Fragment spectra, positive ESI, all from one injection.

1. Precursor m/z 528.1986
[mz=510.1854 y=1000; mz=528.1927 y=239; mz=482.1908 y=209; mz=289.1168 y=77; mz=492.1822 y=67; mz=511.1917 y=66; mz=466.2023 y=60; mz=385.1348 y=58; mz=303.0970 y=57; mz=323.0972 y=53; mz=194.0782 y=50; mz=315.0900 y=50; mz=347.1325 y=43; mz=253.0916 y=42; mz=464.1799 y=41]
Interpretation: Best ion formula, uncertain: C26H30N3O9+. Estimated probability 0.55.
Annotated peaks: 528.1927 = precursor; 510.1854 = C26H28N3O8+ (loss of H2O); 482.1908 = C25H28N3O7+ (loss of CH2O2); 464.1799 = C25H26N3O6+ (loss of CH2O2 + H2O); 347.1325 = C15H23O9+; 303.0970 = C15H15N2O5+; 289.1168 = C15H17N2O4+; 253.0916 = C9H17O8+

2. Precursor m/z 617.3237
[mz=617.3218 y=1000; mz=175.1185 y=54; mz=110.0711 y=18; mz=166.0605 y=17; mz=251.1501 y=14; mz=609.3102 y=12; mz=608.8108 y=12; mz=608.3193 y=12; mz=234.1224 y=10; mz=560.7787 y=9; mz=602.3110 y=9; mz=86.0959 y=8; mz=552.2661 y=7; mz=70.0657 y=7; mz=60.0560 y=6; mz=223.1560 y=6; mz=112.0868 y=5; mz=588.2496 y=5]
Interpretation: Fragments with one fitting formula: 112.0868 C5H10N3+, 110.0711 C5H8N3+, 86.0959 C5H12N+. Often a marker: 110.0711 (histidine immonium), 86.0959 (leucine or isoleucine immonium); isomers are possible. No confident formula. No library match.

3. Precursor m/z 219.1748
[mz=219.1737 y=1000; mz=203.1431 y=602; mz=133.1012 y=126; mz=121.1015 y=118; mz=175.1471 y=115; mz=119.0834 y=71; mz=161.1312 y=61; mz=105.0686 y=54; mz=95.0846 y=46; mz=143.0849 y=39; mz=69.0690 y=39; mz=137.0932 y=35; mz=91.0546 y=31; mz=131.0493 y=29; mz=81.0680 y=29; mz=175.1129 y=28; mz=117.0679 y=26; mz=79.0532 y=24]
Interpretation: Tentatively 3,5-Di-tert-butyl-4-hydroxybenzyl alcohol, CC(C)(C)c1cc(CO)cc(C(C)(C)C)c1O (C15H24O2, [M+H-H2O]+). Class: Benzene and substituted derivatives. Estimated probability 0.63.
Annotated peaks: 219.1737 = precursor; 203.1431 = C14H19O+ (loss of CH4); 175.1471 = C13H19+ (loss of C2H4O); 133.1012 = C10H13+ (loss of C5H10O); 121.1015 = C9H13+ (loss of C6H10O); 95.0846 = C7H11+; 91.0546 = C7H7+; 79.0532 = C6H7+; 69.0690 = C5H9+
Structure candidates for C15H24O2 [M+H-H2O]+, most likely first: 3,5-Di-tert-butyl-4-hydroxybenzyl alcohol, CC(C)(C)c1cc(CO)cc(C(C)(C)C)c1O, p=0.63; 2,6-di-tert-butyl-4-methoxyphenol, COc1cc(C(C)(C)C)c(O)c(C(C)(C)C)c1, p=0.03; other, p=0.34

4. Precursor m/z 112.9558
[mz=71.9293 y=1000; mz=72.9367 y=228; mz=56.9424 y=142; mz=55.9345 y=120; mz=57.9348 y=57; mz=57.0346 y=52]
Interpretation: Reads as inorganic or metal-containing ion. Estimated probability 0.80.

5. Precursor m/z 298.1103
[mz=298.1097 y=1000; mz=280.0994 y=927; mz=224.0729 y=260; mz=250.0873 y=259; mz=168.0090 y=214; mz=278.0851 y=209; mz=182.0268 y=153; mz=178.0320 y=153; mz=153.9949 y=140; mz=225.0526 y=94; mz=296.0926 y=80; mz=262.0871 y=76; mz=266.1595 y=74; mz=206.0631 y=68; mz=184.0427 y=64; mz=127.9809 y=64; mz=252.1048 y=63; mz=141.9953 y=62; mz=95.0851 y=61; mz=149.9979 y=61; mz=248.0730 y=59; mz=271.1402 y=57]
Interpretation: Mass differences fit H2O to 280.0994. Candidate ion formulas, none certain: C14H20NO4S+ (62% of fragment height). Top candidate: [M+H]+ of C14H19NO4S. Assuming C14H20NO4S+: peaks explained: 280.0994 C14H18NO3S+, 252.1048 C13H18NO2S+, 248.0730 C13H14NO2S+, 224.0729 C11H14NO2S+, 206.0631 C11H12NOS+, 184.0427 C8H10NO2S+, 182.0268 C8H8NO2S+, 178.0320 C9H8NOS+, 153.9949 C6H4NO2S+, 141.9953 C5H4NO2S+, 95.0851 C7H11+. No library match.

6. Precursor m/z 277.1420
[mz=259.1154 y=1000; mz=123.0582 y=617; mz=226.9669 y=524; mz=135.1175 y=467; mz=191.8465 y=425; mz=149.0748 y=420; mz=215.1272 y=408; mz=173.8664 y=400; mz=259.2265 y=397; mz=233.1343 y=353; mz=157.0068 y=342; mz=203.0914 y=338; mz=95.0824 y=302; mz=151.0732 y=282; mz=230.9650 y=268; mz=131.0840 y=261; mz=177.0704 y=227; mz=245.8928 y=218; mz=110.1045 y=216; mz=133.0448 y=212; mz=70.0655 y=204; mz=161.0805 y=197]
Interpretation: Mass differences fit C6H10O4 to 131.0840. Fragments with one fitting formula: 70.0655 C4H8N+. Often a marker: 70.0655 (proline immonium); isomers are possible. No confident formula. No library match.

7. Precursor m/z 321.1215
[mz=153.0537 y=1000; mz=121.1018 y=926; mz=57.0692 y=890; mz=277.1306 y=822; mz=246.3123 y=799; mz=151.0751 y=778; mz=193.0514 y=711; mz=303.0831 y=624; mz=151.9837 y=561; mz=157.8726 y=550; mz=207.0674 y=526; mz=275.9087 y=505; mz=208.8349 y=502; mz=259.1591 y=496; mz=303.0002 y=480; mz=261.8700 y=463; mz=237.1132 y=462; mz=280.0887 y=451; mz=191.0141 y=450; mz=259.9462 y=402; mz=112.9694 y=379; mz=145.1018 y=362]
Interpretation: Mass differences fit CO2 to 277.1306. No confident formula. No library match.

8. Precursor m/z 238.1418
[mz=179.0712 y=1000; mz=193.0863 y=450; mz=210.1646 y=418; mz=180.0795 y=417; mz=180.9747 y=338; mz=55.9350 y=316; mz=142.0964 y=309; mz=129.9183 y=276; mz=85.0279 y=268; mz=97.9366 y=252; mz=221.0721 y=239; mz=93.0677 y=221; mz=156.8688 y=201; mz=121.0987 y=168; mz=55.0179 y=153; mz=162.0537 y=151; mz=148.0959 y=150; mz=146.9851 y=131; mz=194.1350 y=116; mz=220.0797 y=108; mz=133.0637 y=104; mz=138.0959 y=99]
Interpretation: Fragments with one fitting formula: 85.0279 C4H5O2+, 55.0179 C3H3O+. No confident formula. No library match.

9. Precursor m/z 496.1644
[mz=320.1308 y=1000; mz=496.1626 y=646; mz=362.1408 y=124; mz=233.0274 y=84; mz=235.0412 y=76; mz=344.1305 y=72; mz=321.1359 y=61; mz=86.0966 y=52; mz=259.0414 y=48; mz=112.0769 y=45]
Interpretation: Mass differences fit C6H8O6 to 320.1308. Fragments with one fitting formula: 86.0966 C5H12N+. No confident formula. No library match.

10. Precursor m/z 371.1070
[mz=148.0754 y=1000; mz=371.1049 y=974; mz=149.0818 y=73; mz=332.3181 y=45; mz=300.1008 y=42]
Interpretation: Best ion formula, uncertain: C19H19N2O4S+. Estimated probability 0.80.
Annotated peaks: 371.1049 = precursor; 148.0754 = C9H10NO+

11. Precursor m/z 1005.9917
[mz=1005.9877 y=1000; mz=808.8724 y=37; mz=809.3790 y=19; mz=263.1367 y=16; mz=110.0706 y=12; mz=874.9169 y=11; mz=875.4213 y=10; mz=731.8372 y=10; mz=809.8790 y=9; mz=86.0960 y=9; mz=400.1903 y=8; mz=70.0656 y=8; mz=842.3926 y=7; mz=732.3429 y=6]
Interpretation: Fragments with one fitting formula: 110.0706 C5H8N3+, 86.0960 C5H12N+, 70.0656 C4H8N+. Often a marker: 110.0706 (histidine immonium), 86.0960 (leucine or isoleucine immonium), 70.0656 (proline immonium); isomers are possible. No confident formula. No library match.

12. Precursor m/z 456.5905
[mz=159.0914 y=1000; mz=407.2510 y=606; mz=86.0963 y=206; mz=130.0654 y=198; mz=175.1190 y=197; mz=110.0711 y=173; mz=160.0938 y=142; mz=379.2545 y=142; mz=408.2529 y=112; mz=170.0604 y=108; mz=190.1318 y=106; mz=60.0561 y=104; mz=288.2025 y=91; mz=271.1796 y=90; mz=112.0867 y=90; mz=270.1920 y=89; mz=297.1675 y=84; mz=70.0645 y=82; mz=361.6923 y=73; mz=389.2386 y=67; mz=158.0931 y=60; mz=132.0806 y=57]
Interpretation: Fragments with one fitting formula: 159.0914 C10H11N2+, 132.0806 C9H10N+, 130.0654 C9H8N+, 112.0867 C5H10N3+, 110.0711 C5H8N3+, 86.0963 C5H12N+, 70.0645 C4H8N+. Often a marker: 159.0914 (tryptophan immonium), 130.0654 (indole methylene), 110.0711 (histidine immonium); isomers are possible. No confident formula. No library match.

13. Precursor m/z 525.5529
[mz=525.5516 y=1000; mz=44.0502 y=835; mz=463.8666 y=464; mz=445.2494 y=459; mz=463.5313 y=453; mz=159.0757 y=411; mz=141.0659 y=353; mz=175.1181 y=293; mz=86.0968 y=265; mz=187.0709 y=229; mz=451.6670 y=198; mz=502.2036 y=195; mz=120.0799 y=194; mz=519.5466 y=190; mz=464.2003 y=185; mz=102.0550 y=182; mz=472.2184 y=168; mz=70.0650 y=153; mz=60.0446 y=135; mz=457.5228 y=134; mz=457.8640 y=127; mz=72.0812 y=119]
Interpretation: Fragments with one fitting formula: 159.0757 C6H11N2O3+, 141.0659 C6H9N2O2+, 102.0550 C4H8NO2+, 86.0968 C5H12N+, 72.0812 C4H10N+, 70.0650 C4H8N+, 60.0446 C2H6NO+. Often a marker: 86.0968 (leucine or isoleucine immonium), 70.0650 (proline immonium); isomers are possible. No confident formula. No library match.

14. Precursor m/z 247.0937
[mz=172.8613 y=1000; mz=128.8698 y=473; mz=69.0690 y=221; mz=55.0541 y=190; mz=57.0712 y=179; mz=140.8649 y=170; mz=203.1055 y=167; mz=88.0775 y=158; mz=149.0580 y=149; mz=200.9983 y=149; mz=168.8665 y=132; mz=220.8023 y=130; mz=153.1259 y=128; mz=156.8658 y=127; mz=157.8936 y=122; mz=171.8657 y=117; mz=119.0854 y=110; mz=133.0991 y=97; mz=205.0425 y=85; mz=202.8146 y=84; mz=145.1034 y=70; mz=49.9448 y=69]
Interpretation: Fragments with one fitting formula: 119.0854 C9H11+, 55.0541 C4H7+. No confident formula. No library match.

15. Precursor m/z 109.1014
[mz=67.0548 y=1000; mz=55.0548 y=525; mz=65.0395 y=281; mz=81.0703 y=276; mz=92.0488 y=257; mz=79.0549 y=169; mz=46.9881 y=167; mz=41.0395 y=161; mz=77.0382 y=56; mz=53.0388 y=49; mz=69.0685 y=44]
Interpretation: Best ion formula, uncertain: C8H13+. This spectrum alone may not be enough to confirm it. Estimated probability 0.84.
Annotated peaks: 81.0703 = C6H9+ (loss of C2H4); 79.0549 = C6H7+ (loss of C2H6); 67.0548 = C5H7+ (loss of C3H6); 55.0548 = C4H7+ (loss of C4H6); 53.0388 = C4H5+ (loss of C4H8); 41.0395 = C3H5+ (loss of C5H8)

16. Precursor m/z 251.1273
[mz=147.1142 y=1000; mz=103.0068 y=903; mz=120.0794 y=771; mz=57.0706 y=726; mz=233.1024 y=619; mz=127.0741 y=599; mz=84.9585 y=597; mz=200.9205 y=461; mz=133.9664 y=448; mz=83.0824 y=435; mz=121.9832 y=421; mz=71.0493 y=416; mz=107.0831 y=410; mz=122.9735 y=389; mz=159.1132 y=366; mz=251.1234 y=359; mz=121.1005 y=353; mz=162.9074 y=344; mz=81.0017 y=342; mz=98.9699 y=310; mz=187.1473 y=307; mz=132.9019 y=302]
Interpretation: Fragments with one fitting formula: 159.1132 C7H15N2O2+, 121.1005 C9H13+, 71.0493 C4H7O+. No confident formula. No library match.

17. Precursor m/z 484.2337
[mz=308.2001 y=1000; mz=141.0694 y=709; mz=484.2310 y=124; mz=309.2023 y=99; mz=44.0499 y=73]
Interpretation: Tentatively CN(CC=CC#CC(C)(C)COC1OC(C(=O)O)C(O)C(O)C1O)Cc1cccc2ccccc12 or a related isomer (C27H33NO7, [M+H]+). Estimated probability 0.63.
Annotated peaks: 484.2310 = precursor; 308.2001 = C21H26NO+; 141.0694 = C11H9+; 44.0499 = C2H6N+
Structure candidates for C27H33NO7 [M+H]+, most likely first: CN(CC=CC#CC(C)(C)COC1OC(C(=O)O)C(O)C(O)C1O)Cc1cccc2ccccc12, p=0.63; other, p=0.37

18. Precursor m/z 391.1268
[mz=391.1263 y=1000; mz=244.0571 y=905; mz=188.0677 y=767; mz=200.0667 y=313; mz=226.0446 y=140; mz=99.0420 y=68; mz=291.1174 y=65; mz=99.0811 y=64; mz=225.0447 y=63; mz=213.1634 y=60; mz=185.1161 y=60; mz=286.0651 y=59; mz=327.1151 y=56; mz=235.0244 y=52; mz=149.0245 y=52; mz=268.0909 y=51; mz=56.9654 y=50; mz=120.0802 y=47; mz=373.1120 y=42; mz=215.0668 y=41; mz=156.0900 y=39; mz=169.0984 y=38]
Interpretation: Best ion formula, uncertain: C20H20N2NaO5+. Estimated probability 0.54.
Annotated peaks: 391.1263 = precursor; 244.0571 = C11H11NNaO4+; 188.0677 = C9H11NNaO2+; 120.0802 = C8H10N+; 99.0811 = C6H11O+; 99.0420 = C3H8NaO2+

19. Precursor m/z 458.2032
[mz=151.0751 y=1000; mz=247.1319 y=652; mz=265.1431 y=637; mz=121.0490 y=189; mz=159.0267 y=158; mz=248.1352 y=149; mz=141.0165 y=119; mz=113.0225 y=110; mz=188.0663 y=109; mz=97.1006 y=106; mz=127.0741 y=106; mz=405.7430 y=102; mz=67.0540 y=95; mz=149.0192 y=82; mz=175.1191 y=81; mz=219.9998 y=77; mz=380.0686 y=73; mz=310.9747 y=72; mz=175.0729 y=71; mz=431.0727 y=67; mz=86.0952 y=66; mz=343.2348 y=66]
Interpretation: Ion C21H32NO10+, likely [M+NH4]+ of C21H28O10; structure open. Estimated probability 0.78.
Annotated peaks: 265.1431 = C15H21O4+; 247.1319 = C15H19O3+; 151.0751 = C9H11O2+; 121.0490 = C4H9O4+; 113.0225 = C5H5O3+; 97.1006 = C7H13+; 67.0540 = C5H7+
Structure candidates for C21H28O10 [M+NH4]+, most likely first: gamma-CEHC glucuronide, Cc1c(OC2OC(C(=O)O)C(O)C(O)C2O)cc2c(c1C)OC(C)(CCC(=O)O)CC2, p=0.14; other, p=0.86

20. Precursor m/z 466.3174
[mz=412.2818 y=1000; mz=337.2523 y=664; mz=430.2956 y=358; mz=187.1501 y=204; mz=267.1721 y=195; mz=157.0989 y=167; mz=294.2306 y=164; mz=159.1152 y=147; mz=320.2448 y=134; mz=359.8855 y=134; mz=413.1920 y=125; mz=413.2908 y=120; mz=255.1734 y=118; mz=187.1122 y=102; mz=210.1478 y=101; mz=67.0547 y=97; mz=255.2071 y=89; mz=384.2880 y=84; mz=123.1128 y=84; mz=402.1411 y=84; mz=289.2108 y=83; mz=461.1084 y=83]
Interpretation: Tentatively glycocholic acid, CC(CCC(=O)NCC(=O)O)C1CCC2C3C(O)CC4CC(O)CCC4(C)C3CC(O)C12C or a related isomer (C26H43NO6, [M+H]+). Class: Steroids and steroid derivatives. Estimated probability 0.61.
Annotated peaks: 430.2956 = C26H40NO4+ (loss of 2 H2O); 413.2908 = C23H41O6+ (loss of C3H3N); 412.2818 = C23H40O6+•; 384.2880 = C25H38NO2+ (loss of CH6O4); 337.2523 = C24H33O+; 255.1734 = C18H23O+; 210.1478 = C12H20NO2+; 187.1122 = C13H15O+; 67.0547 = C5H7+

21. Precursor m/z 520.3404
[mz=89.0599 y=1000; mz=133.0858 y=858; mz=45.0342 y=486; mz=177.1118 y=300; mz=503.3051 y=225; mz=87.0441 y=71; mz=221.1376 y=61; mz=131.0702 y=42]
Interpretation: Fragments with one fitting formula: 133.0858 C6H13O3+, 89.0599 C4H9O2+, 87.0441 C4H7O2+. Often a marker: 133.0858 (polyethylene glycol unit), 89.0599 (polyethylene glycol unit); isomers are possible. No confident formula. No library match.

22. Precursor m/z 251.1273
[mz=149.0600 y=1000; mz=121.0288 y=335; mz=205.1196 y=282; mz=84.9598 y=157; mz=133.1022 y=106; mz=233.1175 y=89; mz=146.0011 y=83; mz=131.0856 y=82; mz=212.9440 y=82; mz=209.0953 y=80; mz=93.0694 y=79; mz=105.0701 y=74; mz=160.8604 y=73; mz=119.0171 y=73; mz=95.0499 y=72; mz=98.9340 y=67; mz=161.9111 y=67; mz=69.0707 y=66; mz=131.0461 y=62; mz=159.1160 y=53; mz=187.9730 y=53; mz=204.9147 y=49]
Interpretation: Best ion formula, uncertain: C14H19O4+. Another ion of the same compound would help confirm this. Estimated probability 0.67.
Annotated peaks: 233.1175 = C14H17O3+ (loss of H2O); 159.1160 = C12H15+ (loss of C2H4O4); 149.0600 = C9H9O2+; 131.0856 = C10H11+; 121.0288 = C7H5O2+; 105.0701 = C8H9+; 95.0499 = C6H7O+; 93.0694 = C7H9+; 69.0707 = C5H9+

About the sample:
Species: Homo sapiens
Acquired on: 6545 Q-TOF LC/MS
This injection: dose: 20 uL injection
Title: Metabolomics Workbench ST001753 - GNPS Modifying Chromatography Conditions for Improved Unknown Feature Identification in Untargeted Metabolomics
Keywords: GNPS
